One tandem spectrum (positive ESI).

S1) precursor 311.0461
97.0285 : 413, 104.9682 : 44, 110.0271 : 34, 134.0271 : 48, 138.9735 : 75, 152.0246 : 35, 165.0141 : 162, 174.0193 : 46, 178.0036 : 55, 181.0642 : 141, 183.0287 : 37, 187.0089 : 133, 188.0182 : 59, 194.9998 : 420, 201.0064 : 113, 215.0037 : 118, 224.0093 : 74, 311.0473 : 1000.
No formula scored well. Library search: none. Retention time: 0.4 min.

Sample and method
Source given for the study: environmental samples
Instrument: Q Exactive
Preparation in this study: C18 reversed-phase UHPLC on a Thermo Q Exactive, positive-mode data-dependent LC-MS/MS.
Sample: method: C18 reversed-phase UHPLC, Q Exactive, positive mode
Data set: EMP 500 Metabolomics
MassIVE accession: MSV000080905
